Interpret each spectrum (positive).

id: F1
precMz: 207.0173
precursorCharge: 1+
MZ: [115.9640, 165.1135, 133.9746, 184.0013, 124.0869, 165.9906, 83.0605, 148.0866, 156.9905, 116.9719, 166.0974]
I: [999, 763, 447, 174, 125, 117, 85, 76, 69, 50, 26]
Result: Reads as inorganic or metal-containing ion. This scan alone may not settle the call. Eluted at 581 s.

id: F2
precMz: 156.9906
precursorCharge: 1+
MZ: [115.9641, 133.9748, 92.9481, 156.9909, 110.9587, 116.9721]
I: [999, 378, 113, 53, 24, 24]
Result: Reads as inorganic or metal-containing ion. Eluted at 586 s.

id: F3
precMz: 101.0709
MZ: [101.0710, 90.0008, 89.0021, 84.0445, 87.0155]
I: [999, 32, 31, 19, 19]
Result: Ion formula probably C4H9N2O+. Eluted at 588 s.

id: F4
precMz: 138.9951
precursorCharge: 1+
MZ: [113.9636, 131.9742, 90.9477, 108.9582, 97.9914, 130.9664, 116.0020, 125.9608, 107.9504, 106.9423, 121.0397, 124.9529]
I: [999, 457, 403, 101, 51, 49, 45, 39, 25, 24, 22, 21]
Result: Reads as inorganic or metal-containing ion. Eluted at 590 s.

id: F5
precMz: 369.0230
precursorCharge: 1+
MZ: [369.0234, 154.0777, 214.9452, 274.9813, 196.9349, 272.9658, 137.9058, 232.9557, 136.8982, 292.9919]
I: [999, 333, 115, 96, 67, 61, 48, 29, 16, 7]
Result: Reads as inorganic or metal-containing ion. Eluted at 582 s.

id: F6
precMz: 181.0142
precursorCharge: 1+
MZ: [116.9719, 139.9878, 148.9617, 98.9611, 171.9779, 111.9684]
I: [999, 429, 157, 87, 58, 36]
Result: Reads as inorganic or metal-containing ion. Eluted at 581 s.

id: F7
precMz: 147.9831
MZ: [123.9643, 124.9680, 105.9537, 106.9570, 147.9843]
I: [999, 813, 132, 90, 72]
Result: Reads as inorganic or metal-containing ion. Eluted at 584 s.

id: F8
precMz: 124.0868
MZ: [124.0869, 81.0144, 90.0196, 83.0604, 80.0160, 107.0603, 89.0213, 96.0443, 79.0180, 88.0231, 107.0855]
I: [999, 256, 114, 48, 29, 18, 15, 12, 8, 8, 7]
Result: Ion formula probably C6H10N3+. Eluted at 588 s.

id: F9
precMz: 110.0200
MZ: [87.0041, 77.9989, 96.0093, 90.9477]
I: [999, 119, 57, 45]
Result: Probably not a sample metabolite as such: magnesium adduct ion, MgC2H4N3O+. This scan alone may not settle the call. Eluted at 586 s.

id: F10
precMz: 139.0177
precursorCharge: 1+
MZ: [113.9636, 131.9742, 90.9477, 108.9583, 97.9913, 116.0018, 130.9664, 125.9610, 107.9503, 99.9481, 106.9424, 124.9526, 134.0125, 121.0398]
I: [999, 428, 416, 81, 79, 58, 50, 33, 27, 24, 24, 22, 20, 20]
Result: Reads as inorganic or metal-containing ion. Eluted at 590 s.

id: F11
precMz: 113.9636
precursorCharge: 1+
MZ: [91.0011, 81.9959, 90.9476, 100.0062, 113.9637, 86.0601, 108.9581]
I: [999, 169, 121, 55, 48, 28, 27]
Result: Reads as inorganic or metal-containing ion. This scan alone may not settle the call. Eluted at 587 s.

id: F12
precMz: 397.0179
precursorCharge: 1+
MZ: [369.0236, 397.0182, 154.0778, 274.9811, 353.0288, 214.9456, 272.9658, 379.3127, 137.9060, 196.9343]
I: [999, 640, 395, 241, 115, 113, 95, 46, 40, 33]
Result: Tentative formulas, best first: C19H14BrN2O3+ (score 0.47, explains 86%). Mass differences fit CO to 369.0236, CO2 to 353.0288. Eluted at 582 s.

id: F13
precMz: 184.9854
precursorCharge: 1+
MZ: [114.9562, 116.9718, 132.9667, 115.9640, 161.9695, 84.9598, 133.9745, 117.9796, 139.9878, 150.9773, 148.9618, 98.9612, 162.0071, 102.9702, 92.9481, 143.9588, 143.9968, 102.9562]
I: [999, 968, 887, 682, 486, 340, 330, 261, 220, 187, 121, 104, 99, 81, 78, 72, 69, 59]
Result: Reads as inorganic or metal-containing ion. Eluted at 587 s.

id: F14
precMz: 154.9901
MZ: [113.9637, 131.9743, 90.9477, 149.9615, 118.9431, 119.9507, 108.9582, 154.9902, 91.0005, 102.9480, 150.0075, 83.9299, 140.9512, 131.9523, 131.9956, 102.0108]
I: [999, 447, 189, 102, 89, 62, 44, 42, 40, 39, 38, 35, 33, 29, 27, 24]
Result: Reads as inorganic or metal-containing ion. Eluted at 586 s.

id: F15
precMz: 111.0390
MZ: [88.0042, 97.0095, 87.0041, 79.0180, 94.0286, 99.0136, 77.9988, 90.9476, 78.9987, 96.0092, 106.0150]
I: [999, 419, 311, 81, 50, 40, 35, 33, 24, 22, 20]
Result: No confident match or formula. Eluted at 589 s.

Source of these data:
Organism: Homo sapiens
MS platform: Q Exactive
Clinical group: no disease reported
Extract: methanol-water (1:1)
Material: tooth powder
Method: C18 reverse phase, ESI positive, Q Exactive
Data set: phase2 1000 teeth
Repository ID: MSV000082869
